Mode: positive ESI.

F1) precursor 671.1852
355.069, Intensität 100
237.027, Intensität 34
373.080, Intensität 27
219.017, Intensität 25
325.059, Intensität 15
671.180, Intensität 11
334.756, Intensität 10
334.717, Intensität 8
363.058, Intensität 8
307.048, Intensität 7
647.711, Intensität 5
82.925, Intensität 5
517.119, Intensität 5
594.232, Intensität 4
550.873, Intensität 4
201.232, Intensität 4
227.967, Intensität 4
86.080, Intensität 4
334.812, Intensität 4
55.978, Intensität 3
Reads as siloxane background ion. Elutes at 173 s.

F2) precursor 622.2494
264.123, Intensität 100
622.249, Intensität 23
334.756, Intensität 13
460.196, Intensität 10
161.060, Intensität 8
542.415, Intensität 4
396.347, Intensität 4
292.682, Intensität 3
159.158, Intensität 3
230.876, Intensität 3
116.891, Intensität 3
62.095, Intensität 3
Candidate ion formulas, none certain: C30H40NO13+ (49% of fragment height). The first would be C30H36O13 as [M+NH4]+. Under C30H40NO13+: peaks explained: 460.196 C24H30NO8+, 264.123 C14H18NO4+, 161.060 C10H9O2+. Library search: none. Elutes at 184 s.

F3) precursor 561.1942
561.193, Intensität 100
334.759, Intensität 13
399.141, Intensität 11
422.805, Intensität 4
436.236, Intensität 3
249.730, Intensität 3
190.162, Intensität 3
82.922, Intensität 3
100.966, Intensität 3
Best ion formula, uncertain: C26H34NaO12+. Elutes at 190 s.

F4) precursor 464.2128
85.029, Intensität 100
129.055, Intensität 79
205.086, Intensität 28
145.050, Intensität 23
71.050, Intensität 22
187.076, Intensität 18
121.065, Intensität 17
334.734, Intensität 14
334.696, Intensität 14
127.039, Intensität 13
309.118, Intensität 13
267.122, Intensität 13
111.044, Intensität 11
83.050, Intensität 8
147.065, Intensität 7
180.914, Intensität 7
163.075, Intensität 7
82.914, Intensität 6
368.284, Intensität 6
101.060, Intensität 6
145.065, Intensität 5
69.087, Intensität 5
[M+NH4]+ of C20H30O11; a weak lead is CC1OC(OCC2OC(OCCc3ccc(O)cc3)C(O)C(O)C2O)C(O)C(O)C1O or something close to it. Likely class: Organooxygen compounds. Elutes at 200 s.
Structure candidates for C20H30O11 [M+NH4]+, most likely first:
- crosatoside B, CC1OC(OC2C(OCCc3ccc(O)cc3)OC(CO)C(O)C2O)C(O)C(O)C1O 0.08
- CC1OC(OCC2OC(Oc3ccc(CCO)cc3)C(O)C(O)C2O)C(O)C(O)C1O 0.07
- CC1OC(OCC2OC(OCCc3ccc(O)cc3)C(O)C(O)C2O)C(O)C(O)C1O 0.05
- something else 0.80
Annotated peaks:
- 71.050: C4H7O+
- 83.050: C5H7O+
- 85.029: C4H5O2+
- 101.060: C5H9O2+
- 111.044: C6H7O2+
- 121.065: C8H9O+
- 127.039: C6H7O3+
- 129.055: C6H9O3+
- 145.050: C6H9O4+
- 145.065: C10H9O+
- 147.065: C6H11O4+
- 163.075: C10H11O2+
- 187.076: C12H11O2+
- 205.086: C12H13O3+
- 267.122: C14H19O5+ (C6H15NO6 lost)
- 309.118: C12H21O9+ (C8H13NO2 lost)

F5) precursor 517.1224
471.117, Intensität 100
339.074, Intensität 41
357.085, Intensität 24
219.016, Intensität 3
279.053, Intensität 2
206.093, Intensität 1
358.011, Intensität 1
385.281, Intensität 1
Losses from the precursor: CH2O2 to 471.117. Candidate ion formulas, none certain: C27H21N2O9+ (96% of fragment height). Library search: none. Elutes at 201 s.

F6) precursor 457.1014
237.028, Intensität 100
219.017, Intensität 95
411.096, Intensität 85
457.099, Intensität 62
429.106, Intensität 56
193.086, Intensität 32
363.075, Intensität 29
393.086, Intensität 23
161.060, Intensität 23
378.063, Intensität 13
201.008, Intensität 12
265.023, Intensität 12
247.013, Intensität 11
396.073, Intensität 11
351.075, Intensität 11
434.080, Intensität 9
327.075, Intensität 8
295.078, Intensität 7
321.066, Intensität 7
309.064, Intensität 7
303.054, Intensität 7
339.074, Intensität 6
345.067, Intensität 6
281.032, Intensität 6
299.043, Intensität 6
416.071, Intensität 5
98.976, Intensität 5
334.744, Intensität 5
Reads as metal adduct ion. Elutes at 210 s.

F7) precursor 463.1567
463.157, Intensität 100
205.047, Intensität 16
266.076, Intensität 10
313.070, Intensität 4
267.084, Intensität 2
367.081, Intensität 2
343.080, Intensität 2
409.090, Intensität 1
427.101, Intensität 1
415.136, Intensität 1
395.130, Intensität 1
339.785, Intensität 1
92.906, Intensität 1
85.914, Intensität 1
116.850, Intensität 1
Tentatively COc1cc(C(O)C(CO)Oc2c(OC)cc(C(O)C(O)CO)cc2OC)ccc1O (C21H28O10, [M+Na]+). Elutes at 214 s.
Structure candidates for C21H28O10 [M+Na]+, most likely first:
- COc1cc(C(O)C(CO)Oc2c(OC)cc(C(O)C(O)CO)cc2OC)ccc1O 0.58
- something else 0.42
Annotated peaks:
- 205.047: C9H10NaO4+
- 266.076: C11H15NaO6+•
- 267.084: C11H16NaO6+ (C10H12O4 lost)
- 343.080: C18H15O7+ (C3H13NaO3 lost)
- 395.130: C17H24NaO9+ (C4H4O lost)
- 415.136: C20H24NaO8+ (CH4O2 lost)
- 463.157: C21H28NaO10+ (precursor)

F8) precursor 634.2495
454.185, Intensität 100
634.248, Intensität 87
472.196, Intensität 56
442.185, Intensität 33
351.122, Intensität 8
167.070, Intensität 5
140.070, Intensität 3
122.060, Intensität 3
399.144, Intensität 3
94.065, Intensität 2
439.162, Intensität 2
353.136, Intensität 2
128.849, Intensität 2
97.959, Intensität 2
Best ion formula, uncertain: C31H40NO13+. Elutes at 223 s.
Annotated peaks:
- 167.070: C9H11O3+
- 351.122: C21H19O5+
- 442.185: C24H28NO7+ (C7H12O6 lost)
- 454.185: C25H28NO7+ (C6H12O6 lost)
- 472.196: C25H30NO8+ (C6H10O5 lost)
- 634.248: C31H40NO13+ (precursor)

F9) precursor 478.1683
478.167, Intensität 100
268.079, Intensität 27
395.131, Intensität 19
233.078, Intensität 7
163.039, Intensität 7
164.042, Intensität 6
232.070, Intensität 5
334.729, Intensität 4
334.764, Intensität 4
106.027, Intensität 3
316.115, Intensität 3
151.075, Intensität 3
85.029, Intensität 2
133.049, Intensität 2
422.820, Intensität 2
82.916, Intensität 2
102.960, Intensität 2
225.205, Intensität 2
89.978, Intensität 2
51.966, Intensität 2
Candidate ion formulas, none certain: C21H29NNaO10+ (60% of fragment height). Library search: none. Elutes at 225 s.

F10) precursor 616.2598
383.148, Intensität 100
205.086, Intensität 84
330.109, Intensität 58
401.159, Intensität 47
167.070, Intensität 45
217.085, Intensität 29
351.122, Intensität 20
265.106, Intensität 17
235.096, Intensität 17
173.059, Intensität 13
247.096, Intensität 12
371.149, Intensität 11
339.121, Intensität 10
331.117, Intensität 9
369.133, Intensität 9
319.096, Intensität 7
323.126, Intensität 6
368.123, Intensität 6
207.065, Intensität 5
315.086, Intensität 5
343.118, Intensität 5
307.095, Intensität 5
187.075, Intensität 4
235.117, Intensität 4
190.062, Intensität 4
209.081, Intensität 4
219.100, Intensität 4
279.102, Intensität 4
Ion C28H42NO14+, likely [M+NH4]+ of C28H38O14; structure open. Likely class: Lignan glycosides. Elutes at 228 s.
Annotated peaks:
- 167.070: C9H11O3+
- 173.059: C11H9O2+
- 187.075: C12H11O2+
- 205.086: C12H13O3+
- 207.065: C11H11O4+
- 217.085: C13H13O3+
- 235.096: C13H15O4+
- 235.117: C10H19O6+
- 247.096: C14H15O4+
- 265.106: C14H17O5+
- 315.086: C17H15O6+
- 319.096: C20H15O4+
- 330.109: C18H18O6+•
- 331.117: C18H19O6+

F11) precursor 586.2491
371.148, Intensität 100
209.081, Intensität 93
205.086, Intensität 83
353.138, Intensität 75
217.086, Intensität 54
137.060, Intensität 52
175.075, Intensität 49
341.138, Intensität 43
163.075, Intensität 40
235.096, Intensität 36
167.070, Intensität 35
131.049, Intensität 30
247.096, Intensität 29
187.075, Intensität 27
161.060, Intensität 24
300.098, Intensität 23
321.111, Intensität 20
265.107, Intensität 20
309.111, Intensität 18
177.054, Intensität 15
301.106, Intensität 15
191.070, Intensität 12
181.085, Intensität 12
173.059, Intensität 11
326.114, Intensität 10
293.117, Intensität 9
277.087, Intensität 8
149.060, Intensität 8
Ion C27H40NO13+, likely [M+NH4]+ of C27H36O13; structure open. Likely class: Lignan glycosides. Elutes at 229 s.
Annotated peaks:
- 131.049: C9H7O+
- 137.060: C8H9O2+
- 149.060: C9H9O2+
- 161.060: C10H9O2+
- 163.075: C10H11O2+
- 167.070: C9H11O3+
- 173.059: C11H9O2+
- 175.075: C11H11O2+
- 177.054: C10H9O3+
- 181.085: C10H13O3+
- 187.075: C12H11O2+
- 191.070: C11H11O3+
- 205.086: C12H13O3+
- 209.081: C11H13O4+
- 217.086: C13H13O3+
- 235.096: C13H15O4+
- 247.096: C14H15O4+
- 265.107: C14H17O5+
- 277.087: C18H13O3+
- 293.117: C19H17O3+
- 300.098: C17H16O5+•
- 301.106: C17H17O5+
- 309.111: C19H17O4+
- 321.111: C20H17O4+

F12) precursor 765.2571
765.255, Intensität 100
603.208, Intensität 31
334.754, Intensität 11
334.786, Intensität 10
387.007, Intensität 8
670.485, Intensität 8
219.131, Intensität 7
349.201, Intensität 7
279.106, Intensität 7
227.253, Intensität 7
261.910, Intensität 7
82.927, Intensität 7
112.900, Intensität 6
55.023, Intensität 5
[M+Na]+ of C34H46O18; a weak lead is Eleutheroside E, COc1cc(C2OCC3C(c4cc(OC)c(OC5OC(CO)C(O)C(O)C5O)c(OC)c4)OCC23)cc(OC)c1OC1OC(CO)C(O)C(O)C1O or something close to it. Elutes at 233 s.

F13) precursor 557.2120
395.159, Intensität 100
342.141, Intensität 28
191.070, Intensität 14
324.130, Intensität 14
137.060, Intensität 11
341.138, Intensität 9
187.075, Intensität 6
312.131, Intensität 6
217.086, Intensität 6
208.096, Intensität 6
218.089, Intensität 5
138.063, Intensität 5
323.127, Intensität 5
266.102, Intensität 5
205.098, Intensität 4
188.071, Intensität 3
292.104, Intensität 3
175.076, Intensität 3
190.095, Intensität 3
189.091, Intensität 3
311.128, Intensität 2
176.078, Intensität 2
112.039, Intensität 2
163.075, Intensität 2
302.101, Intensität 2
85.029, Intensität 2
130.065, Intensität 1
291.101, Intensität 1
Best ion formula, uncertain: C28H33N2O10+. This scan alone may not settle the call. Elutes at 234 s.
Annotated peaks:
- 137.060: C8H9O2+
- 187.075: C12H11O2+
- 191.070: C11H11O3+
- 208.096: C11H14NO3+
- 217.086: C13H13O3+
- 266.102: C13H16NO5+
- 323.127: C20H19O4+
- 324.130: C15H20N2O6+•
- 341.138: C20H21O5+
- 395.159: C22H23N2O5+ (C6H10O5 lost)

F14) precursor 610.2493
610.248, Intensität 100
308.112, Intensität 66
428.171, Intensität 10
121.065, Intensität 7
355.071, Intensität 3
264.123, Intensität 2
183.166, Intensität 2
[M+H]+ of C29H39NO13; a weak lead is COC(=O)C1=COC(OC2OC(CO)C(O)C(O)(O)C2O)C(C=C2CCCC2)C1C=CC1=CC(C(=O)O)=CN(CCO)C1 or something close to it. Elutes at 241 s.
Structure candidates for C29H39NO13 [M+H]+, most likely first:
- COC(=O)C1=COC(OC2OC(CO)C(O)C(O)(O)C2O)C(C=C2CCCC2)C1C=CC1=CC(C(=O)O)=CN(CCO)C1 0.60
- something else 0.40
Annotated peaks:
- 121.065: C8H9O+
- 308.112: C15H18NO6+
- 428.171: C23H26NO7+ (C6H14O6 lost)
- 610.248: C29H40NO13+ (precursor)

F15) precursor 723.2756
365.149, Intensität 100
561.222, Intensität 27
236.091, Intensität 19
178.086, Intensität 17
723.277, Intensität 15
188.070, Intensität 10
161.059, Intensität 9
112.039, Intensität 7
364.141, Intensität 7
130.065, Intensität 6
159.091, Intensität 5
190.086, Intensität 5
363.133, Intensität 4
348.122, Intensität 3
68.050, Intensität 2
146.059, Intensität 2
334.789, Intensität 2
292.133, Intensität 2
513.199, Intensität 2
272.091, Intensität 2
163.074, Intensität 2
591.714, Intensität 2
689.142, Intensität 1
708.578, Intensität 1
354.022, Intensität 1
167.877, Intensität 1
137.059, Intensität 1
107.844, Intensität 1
Losses from the precursor: C6H10O5 to 561.222. By mass alone: 159.091 C10H11N2+, 130.065 C9H8N+, 112.039 C5H6NO2+. Candidate ion formulas, none certain: C37H43N2O13+ (92% of fragment height). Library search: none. Elutes at 244 s.

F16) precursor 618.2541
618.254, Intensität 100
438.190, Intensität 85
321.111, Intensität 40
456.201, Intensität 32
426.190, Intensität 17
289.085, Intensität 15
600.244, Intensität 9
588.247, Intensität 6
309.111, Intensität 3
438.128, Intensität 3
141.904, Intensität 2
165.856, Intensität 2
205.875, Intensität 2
Ion C31H40NO12+, likely [M+H]+ of C31H39NO12; structure open. Elutes at 245 s.
Annotated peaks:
- 289.085: C19H13O3+
- 321.111: C20H17O4+
- 426.190: C24H28NO6+ (C7H12O6 lost)
- 438.190: C25H28NO6+ (C6H12O6 lost)
- 456.201: C25H30NO7+ (C6H10O5 lost)
- 600.244: C31H38NO11+ (H2O lost)
- 618.254: C31H40NO12+ (precursor)

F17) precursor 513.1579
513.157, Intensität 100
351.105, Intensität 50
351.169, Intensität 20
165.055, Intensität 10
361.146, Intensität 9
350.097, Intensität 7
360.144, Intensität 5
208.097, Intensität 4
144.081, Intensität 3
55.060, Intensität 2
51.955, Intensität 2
Best ion formula, uncertain: C21H30NaO13+. Elutes at 245 s.
Annotated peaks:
- 165.055: C9H9O3+
- 350.097: C15H19NaO8+•
- 351.105: C15H20NaO8+ (C6H10O5 lost)
- 361.146: C14H26NaO9+ (C7H4O4 lost)
- 513.157: C21H30NaO13+ (precursor)

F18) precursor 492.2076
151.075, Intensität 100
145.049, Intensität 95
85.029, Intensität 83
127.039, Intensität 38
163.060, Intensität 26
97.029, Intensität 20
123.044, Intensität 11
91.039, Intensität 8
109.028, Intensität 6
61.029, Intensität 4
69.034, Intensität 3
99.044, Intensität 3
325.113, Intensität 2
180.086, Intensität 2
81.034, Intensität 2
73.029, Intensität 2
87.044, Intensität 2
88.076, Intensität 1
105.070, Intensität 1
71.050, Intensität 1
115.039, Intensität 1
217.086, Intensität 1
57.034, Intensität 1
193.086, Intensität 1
[M+NH4]+ of C21H30O12; probably C=CCc1ccc(OC2OC(COC3OC(CO)C(O)C(O)C3O)C(O)C(O)C2O)c(O)c1 or a near isomer. Elutes at 246 s.
Annotated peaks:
- 85.029: C4H5O2+
- 91.039: C3H7O3+
- 97.029: C5H5O2+
- 109.028: C6H5O2+
- 123.044: C7H7O2+
- 127.039: C6H7O3+
- 145.049: C6H9O4+
- 151.075: C9H11O2+
- 163.060: C6H11O5+

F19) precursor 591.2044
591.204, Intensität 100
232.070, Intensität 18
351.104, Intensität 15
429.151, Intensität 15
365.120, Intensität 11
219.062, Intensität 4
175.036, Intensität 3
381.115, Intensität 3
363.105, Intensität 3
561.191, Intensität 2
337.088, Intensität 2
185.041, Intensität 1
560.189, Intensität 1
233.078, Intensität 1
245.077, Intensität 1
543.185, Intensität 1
[M+Na]+ of C27H36O13; a weak lead is Citrusin B, COc1cc(C(O)C(CO)Oc2c(OC)cc(C=CCO)cc2OC)ccc1OC1OC(CO)C(O)C(O)C1O or something close to it. Likely class: Lignan glycosides. Elutes at 247 s.
Structure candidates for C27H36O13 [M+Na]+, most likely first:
- Citrusin B, COc1cc(C(O)C(CO)Oc2c(OC)cc(C=CCO)cc2OC)ccc1OC1OC(CO)C(O)C(O)C1O 0.61
- something else 0.39
Annotated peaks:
- 175.036: C8H8NaO3+
- 185.041: C6H10NaO5+
- 219.062: C10H12NaO4+
- 232.070: C11H13NaO4+•
- 233.078: C11H14NaO4+
- 337.088: C14H18NaO8+
- 351.104: C15H20NaO8+
- 363.105: C16H20NaO8+
- 365.120: C16H22NaO8+
- 381.115: C16H22NaO9+
- 429.151: C21H26NaO8+ (C6H10O5 lost)
- 591.204: C27H36NaO13+ (precursor)

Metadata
Organism or sample type: Fraxinus pennsylvanica
Instrument: Orbitrap Fusion
Study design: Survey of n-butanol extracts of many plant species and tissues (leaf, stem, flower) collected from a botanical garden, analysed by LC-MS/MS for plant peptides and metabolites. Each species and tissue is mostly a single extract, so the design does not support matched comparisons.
Setting: botanical garden, adult live plants
Material: stem
Title: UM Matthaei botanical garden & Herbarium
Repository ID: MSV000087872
